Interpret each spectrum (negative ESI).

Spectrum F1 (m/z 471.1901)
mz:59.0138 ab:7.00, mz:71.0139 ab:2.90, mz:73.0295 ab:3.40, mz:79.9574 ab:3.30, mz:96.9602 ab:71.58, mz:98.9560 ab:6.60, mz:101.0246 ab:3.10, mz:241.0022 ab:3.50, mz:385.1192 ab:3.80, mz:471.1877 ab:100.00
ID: Low-mass fragments fit 59.0138 C2H3O2-. Ranked ion formulas (unconfirmed): C19H35O11S-, score 0.11. Energy setting: 27.5.

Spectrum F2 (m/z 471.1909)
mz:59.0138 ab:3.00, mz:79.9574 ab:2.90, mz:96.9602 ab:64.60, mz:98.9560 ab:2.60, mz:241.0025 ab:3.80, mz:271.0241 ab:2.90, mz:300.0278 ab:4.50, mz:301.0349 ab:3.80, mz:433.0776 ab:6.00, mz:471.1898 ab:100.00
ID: Tentative composition C19H35O11S-. Energy setting: 27.5.

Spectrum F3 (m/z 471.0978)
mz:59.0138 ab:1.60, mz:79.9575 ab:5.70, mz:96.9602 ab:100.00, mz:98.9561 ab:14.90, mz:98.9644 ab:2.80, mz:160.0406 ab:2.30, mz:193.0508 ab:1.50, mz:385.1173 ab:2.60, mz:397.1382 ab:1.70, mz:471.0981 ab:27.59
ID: Likely formula C20H24O11S ([M-H]-, ion C20H23O11S-). Energy setting: 27.5.

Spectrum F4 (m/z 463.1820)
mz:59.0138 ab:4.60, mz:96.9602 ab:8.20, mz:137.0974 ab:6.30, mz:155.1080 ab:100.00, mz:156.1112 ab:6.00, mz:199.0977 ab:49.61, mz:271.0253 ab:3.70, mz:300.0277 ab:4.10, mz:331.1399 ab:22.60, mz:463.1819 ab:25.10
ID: Precursor loses C5H8O4 to 331.1399. Tentative composition C20H31O12-. Energy setting: 27.5.

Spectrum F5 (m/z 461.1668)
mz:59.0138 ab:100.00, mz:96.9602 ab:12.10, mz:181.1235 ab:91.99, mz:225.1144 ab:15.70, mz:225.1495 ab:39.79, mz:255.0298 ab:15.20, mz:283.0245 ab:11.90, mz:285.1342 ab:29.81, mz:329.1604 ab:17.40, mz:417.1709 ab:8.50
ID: Low-mass fragments fit 59.0138 C2H3O2-. Ranked ion formulas (unconfirmed): C21H25N4O8-, score 0.57. The first would be C21H26N4O8 as [M-H]-. Energy setting: 27.5.

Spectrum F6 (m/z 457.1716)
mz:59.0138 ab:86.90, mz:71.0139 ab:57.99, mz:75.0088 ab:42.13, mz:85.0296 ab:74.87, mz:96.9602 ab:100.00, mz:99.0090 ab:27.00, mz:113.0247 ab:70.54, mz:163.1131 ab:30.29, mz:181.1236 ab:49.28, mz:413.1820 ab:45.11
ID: Precursor loses CO2 to 413.1820. Low-mass fragments fit 113.0247 C5H5O3-, 85.0296 C4H5O2-, 59.0138 C2H3O2-. Possible markers: 113.0247 (hexuronic acid or hexose fragment). Ranked ion formulas (unconfirmed): C22H33O6S2-, score 0.13. Energy setting: 27.5.

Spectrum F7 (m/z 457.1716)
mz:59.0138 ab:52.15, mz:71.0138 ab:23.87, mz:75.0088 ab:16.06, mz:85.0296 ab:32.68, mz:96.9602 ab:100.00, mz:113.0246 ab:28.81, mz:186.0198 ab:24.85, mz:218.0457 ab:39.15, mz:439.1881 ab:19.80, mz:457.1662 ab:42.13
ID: Likely formula C21H30O11 ([M-H]-, ion C21H29O11-). Energy setting: 27.5.

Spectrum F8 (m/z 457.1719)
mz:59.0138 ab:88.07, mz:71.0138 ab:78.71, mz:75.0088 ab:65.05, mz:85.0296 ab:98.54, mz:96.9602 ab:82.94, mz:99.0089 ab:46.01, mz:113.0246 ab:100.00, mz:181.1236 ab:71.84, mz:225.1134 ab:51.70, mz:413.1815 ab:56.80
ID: Low-mass fragments fit 113.0246 C5H5O3-, 85.0296 C4H5O2-, 59.0138 C2H3O2-. Possible markers: 113.0246 (hexuronic acid or hexose fragment). Ranked ion formulas (unconfirmed): C22H25N4O7-, score 0.44. Energy setting: 27.5.

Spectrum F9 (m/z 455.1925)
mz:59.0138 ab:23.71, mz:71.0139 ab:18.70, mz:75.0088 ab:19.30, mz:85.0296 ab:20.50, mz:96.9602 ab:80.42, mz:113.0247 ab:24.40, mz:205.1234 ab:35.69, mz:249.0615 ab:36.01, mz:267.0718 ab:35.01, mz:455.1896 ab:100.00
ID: Low-mass fragments fit 113.0247 C5H5O3-, 85.0296 C4H5O2-, 59.0138 C2H3O2-. Possible markers: 113.0247 (hexuronic acid or hexose fragment). Energy setting: 27.5.

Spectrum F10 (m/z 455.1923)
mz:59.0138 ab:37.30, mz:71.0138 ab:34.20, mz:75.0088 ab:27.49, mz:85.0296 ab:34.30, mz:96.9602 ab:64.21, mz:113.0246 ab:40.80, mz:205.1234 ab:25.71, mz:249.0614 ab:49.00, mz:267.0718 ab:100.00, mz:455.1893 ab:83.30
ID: Low-mass fragments fit 113.0246 C5H5O3-, 85.0296 C4H5O2-, 59.0138 C2H3O2-. Possible markers: 113.0246 (hexuronic acid or hexose fragment). Energy setting: 27.5.

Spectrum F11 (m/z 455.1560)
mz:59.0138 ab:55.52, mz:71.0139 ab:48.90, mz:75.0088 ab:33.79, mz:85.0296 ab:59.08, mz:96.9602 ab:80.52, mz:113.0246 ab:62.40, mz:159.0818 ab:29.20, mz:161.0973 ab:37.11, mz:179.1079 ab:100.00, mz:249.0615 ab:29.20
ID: Low-mass fragments fit 113.0246 C5H5O3-, 85.0296 C4H5O2-, 59.0138 C2H3O2-. Possible markers: 113.0246 (hexuronic acid or hexose fragment). Energy setting: 27.5.

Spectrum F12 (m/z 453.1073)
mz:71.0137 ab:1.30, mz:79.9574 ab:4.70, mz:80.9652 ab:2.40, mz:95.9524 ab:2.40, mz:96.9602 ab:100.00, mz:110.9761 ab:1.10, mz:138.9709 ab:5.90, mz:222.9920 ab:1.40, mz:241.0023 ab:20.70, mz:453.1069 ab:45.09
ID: Likely formula C17H26O12S ([M-H]-, ion C17H25O12S-). Energy setting: 27.5.

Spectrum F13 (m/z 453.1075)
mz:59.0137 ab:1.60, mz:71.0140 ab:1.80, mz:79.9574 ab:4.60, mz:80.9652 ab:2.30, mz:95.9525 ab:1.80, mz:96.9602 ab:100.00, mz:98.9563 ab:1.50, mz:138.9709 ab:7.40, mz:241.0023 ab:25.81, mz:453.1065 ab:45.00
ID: Likely formula C17H26O12S ([M-H]-, ion C17H25O12S-). Energy setting: 27.5.

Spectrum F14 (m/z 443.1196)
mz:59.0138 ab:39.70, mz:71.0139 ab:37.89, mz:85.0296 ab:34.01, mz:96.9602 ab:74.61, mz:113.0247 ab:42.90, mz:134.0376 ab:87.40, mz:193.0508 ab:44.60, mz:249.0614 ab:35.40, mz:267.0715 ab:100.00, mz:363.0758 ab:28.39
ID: Low-mass fragments fit 113.0247 C5H5O3-, 71.0139 C3H3O2-, 59.0138 C2H3O2-. Possible markers: 113.0247 (hexuronic acid or hexose fragment). Energy setting: 27.5.

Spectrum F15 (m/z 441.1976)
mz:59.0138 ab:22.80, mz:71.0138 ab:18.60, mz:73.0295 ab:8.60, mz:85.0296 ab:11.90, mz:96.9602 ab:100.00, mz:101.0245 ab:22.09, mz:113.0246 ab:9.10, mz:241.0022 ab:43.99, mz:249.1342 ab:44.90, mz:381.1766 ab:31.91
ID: Precursor loses C2H4O2 to 381.1766. Tentative composition C18H33O12-. Energy setting: 27.5.

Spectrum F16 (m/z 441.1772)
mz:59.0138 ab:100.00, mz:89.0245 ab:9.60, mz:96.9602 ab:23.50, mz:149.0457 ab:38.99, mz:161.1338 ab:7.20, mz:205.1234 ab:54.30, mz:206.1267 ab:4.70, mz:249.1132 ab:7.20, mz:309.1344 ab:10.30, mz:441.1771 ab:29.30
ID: Low-mass fragments fit 149.0457 C5H9O5-, 89.0245 C3H5O3-, 59.0138 C2H3O2-. Ranked ion formulas (unconfirmed): C22H33O5S2-, score 0.12. Energy setting: 27.5.

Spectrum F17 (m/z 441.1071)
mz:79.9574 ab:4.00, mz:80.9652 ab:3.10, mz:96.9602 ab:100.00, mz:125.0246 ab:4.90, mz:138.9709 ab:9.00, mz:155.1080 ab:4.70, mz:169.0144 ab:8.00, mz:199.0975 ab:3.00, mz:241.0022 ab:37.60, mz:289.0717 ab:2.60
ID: Likely formula C16H26O12S ([M-H]-, ion C16H25O12S-). Energy setting: 27.5.

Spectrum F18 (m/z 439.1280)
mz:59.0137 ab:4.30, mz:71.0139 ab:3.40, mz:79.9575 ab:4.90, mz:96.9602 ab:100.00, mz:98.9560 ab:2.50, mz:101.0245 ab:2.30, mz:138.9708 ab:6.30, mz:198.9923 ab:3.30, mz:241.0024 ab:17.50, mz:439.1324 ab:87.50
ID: Ranked ion formulas (unconfirmed): C17H27O11S-, score 0.71. Energy setting: 27.5.

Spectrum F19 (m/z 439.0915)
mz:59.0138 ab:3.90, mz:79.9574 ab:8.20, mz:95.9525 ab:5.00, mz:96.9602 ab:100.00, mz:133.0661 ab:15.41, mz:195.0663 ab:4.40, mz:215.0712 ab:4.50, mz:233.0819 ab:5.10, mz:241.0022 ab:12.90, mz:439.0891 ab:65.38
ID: Ranked ion formulas (unconfirmed): C16H23O12S-, score 0.87. Energy setting: 27.5.

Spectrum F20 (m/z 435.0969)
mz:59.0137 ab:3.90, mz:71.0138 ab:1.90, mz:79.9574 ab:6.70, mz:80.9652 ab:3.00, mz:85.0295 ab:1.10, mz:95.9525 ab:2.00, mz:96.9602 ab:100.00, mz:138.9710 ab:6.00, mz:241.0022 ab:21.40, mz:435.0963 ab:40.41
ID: Ranked ion formulas (unconfirmed): C18H19N4O7S-, score 0.61; C17H23O11S-, score 0.13. The first would be C18H20N4O7S as [M-H]-. Energy setting: 27.5.

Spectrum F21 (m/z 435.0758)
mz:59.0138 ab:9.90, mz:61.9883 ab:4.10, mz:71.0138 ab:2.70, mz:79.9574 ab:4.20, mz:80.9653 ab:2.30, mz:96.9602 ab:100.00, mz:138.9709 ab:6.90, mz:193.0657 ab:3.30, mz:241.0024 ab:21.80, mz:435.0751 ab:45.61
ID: Low-mass fragments fit 59.0138 C2H3O2-. Ranked ion formulas (unconfirmed): C21H15N4O5S-, score 0.34; C20H19O9S-, score 0.26. Energy setting: 27.5.

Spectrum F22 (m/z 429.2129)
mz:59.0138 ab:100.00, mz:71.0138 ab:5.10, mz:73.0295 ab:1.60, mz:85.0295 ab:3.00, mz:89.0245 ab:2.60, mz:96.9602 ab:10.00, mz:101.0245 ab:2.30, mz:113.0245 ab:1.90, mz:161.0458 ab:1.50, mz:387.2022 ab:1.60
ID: Likely formula C21H34O9 ([M-H]-, ion C21H33O9-). Energy setting: 27.5.

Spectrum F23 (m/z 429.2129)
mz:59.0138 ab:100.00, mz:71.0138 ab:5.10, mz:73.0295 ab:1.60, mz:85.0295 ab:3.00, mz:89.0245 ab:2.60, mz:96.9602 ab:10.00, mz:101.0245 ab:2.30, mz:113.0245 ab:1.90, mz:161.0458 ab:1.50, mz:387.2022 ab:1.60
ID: Likely formula C21H34O9 ([M-H]-, ion C21H33O9-). Energy setting: 27.5.

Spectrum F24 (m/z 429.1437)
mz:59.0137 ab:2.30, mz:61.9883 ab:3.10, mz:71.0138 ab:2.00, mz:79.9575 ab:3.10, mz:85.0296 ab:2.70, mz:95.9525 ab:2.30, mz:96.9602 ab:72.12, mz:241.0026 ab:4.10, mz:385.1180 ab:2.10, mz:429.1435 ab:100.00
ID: Tentative composition C16H29O11S-. Energy setting: 27.5.

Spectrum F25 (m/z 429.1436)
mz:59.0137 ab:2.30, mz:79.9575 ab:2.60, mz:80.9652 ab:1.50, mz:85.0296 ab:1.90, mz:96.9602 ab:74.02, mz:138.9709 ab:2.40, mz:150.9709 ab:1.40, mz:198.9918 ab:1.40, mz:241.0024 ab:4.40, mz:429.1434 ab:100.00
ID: Tentative composition C16H29O11S-. Energy setting: 27.5.

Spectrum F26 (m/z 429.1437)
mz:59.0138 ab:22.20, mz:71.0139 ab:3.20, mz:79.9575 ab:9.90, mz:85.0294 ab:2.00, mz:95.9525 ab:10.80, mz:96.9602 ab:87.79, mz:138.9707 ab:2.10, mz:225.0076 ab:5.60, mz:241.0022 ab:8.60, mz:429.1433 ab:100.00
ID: Tentative composition C16H29O11S-. Energy setting: 27.5.

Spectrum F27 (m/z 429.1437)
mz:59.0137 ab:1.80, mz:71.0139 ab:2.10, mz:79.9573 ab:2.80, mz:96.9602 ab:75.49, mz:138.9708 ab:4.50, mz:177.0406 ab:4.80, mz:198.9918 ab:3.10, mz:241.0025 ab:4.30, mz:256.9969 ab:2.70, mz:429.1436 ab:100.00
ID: Tentative composition C16H29O11S-. Energy setting: 27.5.

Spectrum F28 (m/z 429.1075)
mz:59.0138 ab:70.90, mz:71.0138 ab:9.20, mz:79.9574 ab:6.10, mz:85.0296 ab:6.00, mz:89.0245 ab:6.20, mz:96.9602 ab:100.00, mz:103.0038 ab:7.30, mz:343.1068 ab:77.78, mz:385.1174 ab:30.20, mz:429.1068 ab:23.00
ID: Low-mass fragments fit 103.0038 C3H3O4-, 71.0138 C3H3O2-, 59.0138 C2H3O2-. Ranked ion formulas (unconfirmed): C16H21N4O8S-, score 0.52. The first would be C16H22N4O8S as [M-H]-. Energy setting: 27.5.

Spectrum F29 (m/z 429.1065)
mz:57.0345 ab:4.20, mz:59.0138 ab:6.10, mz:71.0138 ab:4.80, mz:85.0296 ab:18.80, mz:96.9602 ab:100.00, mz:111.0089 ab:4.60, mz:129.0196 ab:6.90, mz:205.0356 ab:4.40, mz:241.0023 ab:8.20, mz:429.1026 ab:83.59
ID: Low-mass fragments fit 129.0196 C5H5O4-, 85.0296 C4H5O2-, 59.0138 C2H3O2-. Ranked ion formulas (unconfirmed): C15H25O12S-, score 0.27. Energy setting: 27.5.

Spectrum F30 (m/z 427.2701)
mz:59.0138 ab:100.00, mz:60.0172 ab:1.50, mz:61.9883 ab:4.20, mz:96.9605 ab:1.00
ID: Tentative composition C23H39O7-. Energy setting: 27.5.

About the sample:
Species named by the depositors: Pithecellobium dulce
Mass spectrometer: Q Exactive
Study: Reference metabolome of Pithecellobium dulce, several tissues, redundant spectra removed
